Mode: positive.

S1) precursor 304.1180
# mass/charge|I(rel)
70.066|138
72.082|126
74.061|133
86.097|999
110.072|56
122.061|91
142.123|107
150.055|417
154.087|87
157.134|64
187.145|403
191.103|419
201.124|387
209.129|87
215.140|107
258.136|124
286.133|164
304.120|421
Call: Ion formula probably C16H18NO5+. Possibly formed in the source. RT 5.8 min.
Peaks: 70.066 C4H8N+; 72.082 C4H10N+; 74.061 C3H8NO+; 86.097 C5H12N+; 122.061 C7H8NO+; 150.055 C8H8NO2+; 154.087 C8H12NO2+; 304.120 precursor

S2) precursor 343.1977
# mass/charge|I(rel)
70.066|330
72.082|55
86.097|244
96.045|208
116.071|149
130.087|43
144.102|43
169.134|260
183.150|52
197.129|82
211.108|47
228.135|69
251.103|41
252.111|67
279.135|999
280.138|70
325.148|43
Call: Ion formula probably C15H27N4O5+. RT 5.8 min.
Peaks: 70.066 C4H8N+; 72.082 C4H10N+; 86.097 C5H12N+; 96.045 C5H6NO+; 116.071 C5H10NO2+; 130.087 C6H12NO2+; 144.102 C7H14NO2+; 169.134 C9H17N2O+; 183.150 C10H19N2O+; 197.129 C10H17N2O2+; 211.108 C10H15N2O3+; 228.135 C10H18N3O3+; 251.103 C12H15N2O4+; 279.135 C14H19N2O4+

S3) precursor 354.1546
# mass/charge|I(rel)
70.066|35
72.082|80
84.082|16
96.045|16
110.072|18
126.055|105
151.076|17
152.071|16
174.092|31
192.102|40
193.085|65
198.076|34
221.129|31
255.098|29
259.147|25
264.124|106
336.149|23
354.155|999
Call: Neutral losses: C6H10O5 to 192.102, C6H12O6 to 174.092, C8H13NO5 to 151.076. By mass alone: 152.071 C8H10NO2+, 126.055 C6H8NO2+, 110.072 C5H8N3+, 96.045 C5H6NO+, 84.082 C5H10N+, 72.082 C4H10N+, 70.066 C4H8N+. RT 5.8 min.

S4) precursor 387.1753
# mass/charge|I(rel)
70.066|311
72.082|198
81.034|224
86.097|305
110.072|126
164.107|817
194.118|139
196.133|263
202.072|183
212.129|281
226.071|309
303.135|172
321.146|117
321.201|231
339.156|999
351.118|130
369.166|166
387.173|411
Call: Neutral losses: H2O to 369.166. Tentative formulas, best first: C17H27N2O8+ 0.79; C16H24N6NaO4+ 0.15. Top candidate: [M+H]+ of C17H26N2O8. Assuming C17H27N2O8+: fragments: 369.166 C17H25N2O7+, 339.156 C16H23N2O6+, 321.146 C16H21N2O5+, 303.135 C16H19N2O4+, 226.071 C10H12NO5+, 212.129 C11H18NO3+, 202.072 C8H12NO5+, 196.133 C11H18NO2+, 194.118 C11H16NO2+, 164.107 C10H14NO+, 86.097 C5H12N+, 81.034 C5H5O+, 72.082 C4H10N+, 70.066 C4H8N+. RT 5.8 min.

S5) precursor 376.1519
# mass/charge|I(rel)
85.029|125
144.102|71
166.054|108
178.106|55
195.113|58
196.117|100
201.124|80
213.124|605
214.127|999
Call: By mass alone: 144.102 C7H14NO2+, 85.029 C4H5O2+. RT 5.8 min.

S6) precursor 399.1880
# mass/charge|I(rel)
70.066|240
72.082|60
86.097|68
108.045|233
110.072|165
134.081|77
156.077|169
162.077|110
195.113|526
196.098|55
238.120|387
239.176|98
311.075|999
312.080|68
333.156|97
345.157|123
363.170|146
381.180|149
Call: Ion formula probably C17H27N4O7+. This ion alone may not settle the call. RT 5.8 min.
Peaks: 70.066 C4H8N+; 72.082 C4H10N+; 86.097 C5H12N+; 108.045 C6H6NO+; 110.072 C5H8N3+; 134.081 C5H12NO3+; 156.077 C6H10N3O2+; 162.077 C6H12NO4+; 195.113 C10H15N2O2+; 196.098 C10H14NO3+; 238.120 C11H16N3O3+; 239.176 C13H23N2O2+; 333.156 C16H21N4O4+; 345.157 C17H21N4O4+; 381.180 C17H25N4O6+

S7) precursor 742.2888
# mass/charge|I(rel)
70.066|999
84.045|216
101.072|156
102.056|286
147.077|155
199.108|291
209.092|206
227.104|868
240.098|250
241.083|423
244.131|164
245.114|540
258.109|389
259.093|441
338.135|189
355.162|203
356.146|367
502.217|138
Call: By mass alone: 147.077 C5H11N2O3+, 102.056 C4H8NO2+, 101.072 C4H9N2O+, 84.045 C4H6NO+, 70.066 C4H8N+. RT 5.8 min.

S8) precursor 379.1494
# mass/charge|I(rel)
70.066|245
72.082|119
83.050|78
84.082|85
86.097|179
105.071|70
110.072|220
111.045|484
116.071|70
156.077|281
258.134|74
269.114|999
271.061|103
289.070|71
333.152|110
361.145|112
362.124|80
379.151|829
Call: Ion formula probably C16H24N2NaO7+. RT 5.8 min.
Peaks: 70.066 C4H8N+; 72.082 C4H10N+; 83.050 C5H7O+; 84.082 C5H10N+; 86.097 C5H12N+; 105.071 C8H9+; 111.045 C6H7O2+; 116.071 C5H10NO2+; 258.134 C12H20NO5+; 269.114 C12H17N2O5+; 289.070 C13H14NaO6+; 379.151 precursor

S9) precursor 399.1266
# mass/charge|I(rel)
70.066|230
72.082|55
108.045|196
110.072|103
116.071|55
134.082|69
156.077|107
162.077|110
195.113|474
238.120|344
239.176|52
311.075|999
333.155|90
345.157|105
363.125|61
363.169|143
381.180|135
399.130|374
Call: By mass alone: 162.077 C6H12NO4+, 156.077 C6H10N3O2+, 134.082 C5H12NO3+, 116.071 C5H10NO2+, 110.072 C5H8N3+, 108.045 C6H6NO+, 72.082 C4H10N+, 70.066 C4H8N+. Tentative formulas, best first: C14H19N6O8+ 0.09. RT 5.8 min.

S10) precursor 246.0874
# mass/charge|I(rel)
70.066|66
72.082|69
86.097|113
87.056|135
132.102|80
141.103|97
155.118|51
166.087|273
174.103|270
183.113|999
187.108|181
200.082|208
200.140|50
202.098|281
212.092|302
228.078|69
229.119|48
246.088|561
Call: Neutral losses: CO2 to 202.098, CH2O2 to 200.082. By mass alone: 174.103 C10H12N3+, 132.102 C6H14NO2+, 87.056 C3H7N2O+, 72.082 C4H10N+, 70.066 C4H8N+. RT 5.8 min.

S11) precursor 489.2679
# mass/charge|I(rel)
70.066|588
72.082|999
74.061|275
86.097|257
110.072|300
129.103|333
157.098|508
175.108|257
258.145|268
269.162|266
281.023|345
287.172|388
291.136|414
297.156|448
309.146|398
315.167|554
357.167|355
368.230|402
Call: Ion formula probably C20H37N6O8+. The call may need more than this one scan. RT 5.8 min.
Ranked candidates for C20H36N6O8 [M+H]+: 0.11 CC(C)C(NC(=O)C(CC(=O)O)NC(=O)C(CCCCN)NC(=O)C(N)CCC(N)=O)C(=O)O (in silico); 0.89 other
Peaks: 70.066 C4H8N+; 72.082 C4H10N+; 74.061 C3H8NO+; 86.097 C5H12N+; 110.072 C5H8N3+; 129.103 C6H13N2O+; 157.098 C7H13N2O2+; 175.108 C7H15N2O3+; 258.145 C11H20N3O4+; 269.162 C12H21N4O3+; 287.172 C12H23N4O4+; 309.146 C15H21N2O5+; 315.167 C13H23N4O5+; 357.167 C16H25N2O7+

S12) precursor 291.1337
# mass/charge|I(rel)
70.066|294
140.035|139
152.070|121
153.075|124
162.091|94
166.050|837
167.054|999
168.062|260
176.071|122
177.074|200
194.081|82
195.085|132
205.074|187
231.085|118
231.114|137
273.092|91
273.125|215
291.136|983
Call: Ion formula C15H19N2O4+; adduct and structure open. This ion alone may not settle the call. RT 5.8 min.

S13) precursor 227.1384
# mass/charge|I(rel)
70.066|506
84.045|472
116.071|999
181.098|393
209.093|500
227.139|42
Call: Likely formula C11H18N2O3 ([M+H]+, ion C11H19N2O3+). Class: Carboxylic acids and derivatives. RT 5.8 min.
Peaks: 70.066 C4H8N+; 84.045 C4H6NO+; 116.071 C5H10NO2+; 181.098 C9H13N2O2+; 227.139 precursor

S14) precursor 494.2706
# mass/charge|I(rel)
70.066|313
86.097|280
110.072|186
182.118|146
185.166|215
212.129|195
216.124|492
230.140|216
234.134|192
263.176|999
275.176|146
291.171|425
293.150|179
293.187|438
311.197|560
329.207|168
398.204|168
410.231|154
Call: By mass alone: 110.072 C5H8N3+, 86.097 C5H12N+, 70.066 C4H8N+. RT 5.8 min.

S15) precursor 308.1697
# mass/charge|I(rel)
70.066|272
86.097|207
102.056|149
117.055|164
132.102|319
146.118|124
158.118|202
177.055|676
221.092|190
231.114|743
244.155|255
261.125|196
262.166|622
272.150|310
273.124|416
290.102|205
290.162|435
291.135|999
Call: Neutral losses: H2O to 290.162, 2 H2O to 272.150, CH2O2 to 262.166, CH2O2 + H2O to 244.155. By mass alone: 158.118 C8H16NO2+, 146.118 C7H16NO2+, 132.102 C6H14NO2+, 117.055 C5H9O3+, 102.056 C4H8NO2+, 86.097 C5H12N+, 70.066 C4H8N+. RT 5.8 min.

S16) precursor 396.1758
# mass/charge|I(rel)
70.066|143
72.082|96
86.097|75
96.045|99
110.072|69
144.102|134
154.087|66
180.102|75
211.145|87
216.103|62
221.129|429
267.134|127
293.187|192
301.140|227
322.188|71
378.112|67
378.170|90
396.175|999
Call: Neutral losses: C5H7NO3 to 267.134. By mass alone: 154.087 C8H12NO2+, 144.102 C7H14NO2+, 110.072 C5H8N3+, 96.045 C5H6NO+, 86.097 C5H12N+, 72.082 C4H10N+, 70.066 C4H8N+. Tentative formulas, best first: C18H26N3O7+ 0.21. RT 5.9 min.

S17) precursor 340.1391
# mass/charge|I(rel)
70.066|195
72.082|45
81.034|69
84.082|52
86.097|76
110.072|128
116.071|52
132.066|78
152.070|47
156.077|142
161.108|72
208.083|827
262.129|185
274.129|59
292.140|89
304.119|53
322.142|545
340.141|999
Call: Ion formula C16H22NO7+; adduct and structure open. A better scan would help confirm this. RT 5.9 min.

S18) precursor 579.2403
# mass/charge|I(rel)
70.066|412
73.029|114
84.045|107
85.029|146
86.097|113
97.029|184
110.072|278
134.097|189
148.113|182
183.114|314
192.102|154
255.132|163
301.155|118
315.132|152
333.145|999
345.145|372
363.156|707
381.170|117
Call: By mass alone: 148.113 C10H14N+, 134.097 C9H12N+, 110.072 C5H8N3+, 97.029 C5H5O2+, 86.097 C5H12N+, 85.029 C4H5O2+, 84.045 C4H6NO+, 73.029 C3H5O2+, 70.066 C4H8N+. RT 5.9 min.

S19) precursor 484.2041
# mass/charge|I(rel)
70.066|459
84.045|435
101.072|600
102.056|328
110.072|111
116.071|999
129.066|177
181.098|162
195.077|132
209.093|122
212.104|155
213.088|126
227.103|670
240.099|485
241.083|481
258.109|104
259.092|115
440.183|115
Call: Likely formula C20H29N5O9 ([M+H]+, ion C20H30N5O9+). RT 5.9 min.
Ranked candidates for C20H29N5O9 [M+H]+: 0.12 NC(=O)CCC(NC(=O)C(CCC(=O)O)NC(=O)C1CCC(=O)N1)C(=O)N1CCCC1C(=O)O (in silico); 0.88 other
Peaks: 70.066 C4H8N+; 84.045 C4H6NO+; 101.072 C4H9N2O+; 102.056 C4H8NO2+; 110.072 C5H8N3+; 116.071 C5H10NO2+; 129.066 C5H9N2O2+; 181.098 C9H13N2O2+; 195.077 C9H11N2O3+; 209.093 C10H13N2O3+; 212.104 C9H14N3O3+; 213.088 C9H13N2O4+; 227.103 C10H15N2O4+; 240.099 C10H14N3O4+; 241.083 C10H13N2O5+; 258.109 C10H16N3O5+; 259.092 C8H13N5O5+•

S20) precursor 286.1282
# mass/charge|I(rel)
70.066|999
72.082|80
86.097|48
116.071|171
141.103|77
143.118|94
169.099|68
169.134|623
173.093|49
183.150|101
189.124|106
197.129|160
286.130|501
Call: Ion formula probably C13H20NO6+. The call may need more than this one scan. RT 5.9 min.
Peaks: 70.066 C4H8N+; 72.082 C4H10N+; 86.097 C5H12N+; 116.071 C5H10NO2+; 286.130 precursor

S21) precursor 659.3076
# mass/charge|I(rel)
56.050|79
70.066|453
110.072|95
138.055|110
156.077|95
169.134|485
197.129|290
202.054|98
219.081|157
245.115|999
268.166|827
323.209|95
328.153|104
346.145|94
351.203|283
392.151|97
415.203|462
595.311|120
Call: By mass alone: 169.134 C9H17N2O+, 156.077 C6H10N3O2+, 138.055 C7H8NO2+, 110.072 C5H8N3+, 70.066 C4H8N+, 56.050 C3H6N+. Tentative formulas, best first: C37H47N4O3S2+ 0.20. RT 5.9 min.

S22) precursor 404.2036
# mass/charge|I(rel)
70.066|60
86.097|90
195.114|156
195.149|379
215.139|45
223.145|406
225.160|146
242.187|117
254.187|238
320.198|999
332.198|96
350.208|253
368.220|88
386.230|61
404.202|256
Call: By mass alone: 86.097 C5H12N+, 70.066 C4H8N+. RT 5.9 min.

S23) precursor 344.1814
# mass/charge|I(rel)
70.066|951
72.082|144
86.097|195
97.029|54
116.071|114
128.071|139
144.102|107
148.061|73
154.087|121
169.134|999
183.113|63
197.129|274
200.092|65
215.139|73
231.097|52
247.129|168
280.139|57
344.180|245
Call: Tentatively Pro-Val-Glu, CC(C)C(NC(=O)C1CCCN1)C(=O)NC(CCC(=O)O)C(=O)O or a related isomer (C15H25N3O6, [M+H]+). RT 5.9 min.
Peaks: 70.066 C4H8N+; 72.082 C4H10N+; 86.097 C5H12N+; 97.029 C5H5O2+; 116.071 C5H10NO2+; 128.071 C6H10NO2+; 144.102 C7H14NO2+; 148.061 C5H10NO4+; 154.087 C8H12NO2+; 169.134 C9H17N2O+; 183.113 C9H15N2O2+; 197.129 C10H17N2O2+; 200.092 C9H14NO4+; 215.139 C10H19N2O3+; 247.129 C10H19N2O5+; 344.180 precursor

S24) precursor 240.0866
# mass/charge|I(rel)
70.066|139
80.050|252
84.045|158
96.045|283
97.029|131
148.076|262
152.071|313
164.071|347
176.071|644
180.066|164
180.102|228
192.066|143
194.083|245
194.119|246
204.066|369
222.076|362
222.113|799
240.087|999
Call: Ion formula probably C11H14NO5+. RT 5.9 min.
Peaks: 70.066 C4H8N+; 80.050 C5H6N+; 84.045 C4H6NO+; 96.045 C5H6NO+; 97.029 C5H5O2+; 148.076 C9H10NO+; 152.071 C8H10NO2+; 164.071 C9H10NO2+; 176.071 C10H10NO2+; 180.066 C9H10NO3+; 192.066 C10H10NO3+; 194.083 C10H12NO3+; 204.066 C11H10NO3+; 222.076 C11H12NO4+; 240.087 precursor

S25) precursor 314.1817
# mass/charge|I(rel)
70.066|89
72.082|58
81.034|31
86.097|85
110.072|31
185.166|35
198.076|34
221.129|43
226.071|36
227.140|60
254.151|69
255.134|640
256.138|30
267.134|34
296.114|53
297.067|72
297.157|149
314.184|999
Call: Ion formula probably C13H24N5O4+. RT 5.9 min.
Peaks: 70.066 C4H8N+; 72.082 C4H10N+; 81.034 C5H5O+; 86.097 C5H12N+; 110.072 C5H8N3+; 185.166 C10H21N2O+; 221.129 C12H17N2O2+; 227.140 C11H19N2O3+; 254.151 C12H20N3O3+; 255.134 C12H19N2O4+; 297.157 C13H21N4O4+; 314.184 precursor

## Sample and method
Source given for the study: cereal vinegar sediment (food)
Acquired on: Q Exactive HF-X
This injection: method: positive mode, HSS T3, Q Exactive HF-X; extract: 80% methanol; material: cereal vinegar sediment
Data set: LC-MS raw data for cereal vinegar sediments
Tags: cereal vinegar sediment, LC-MS
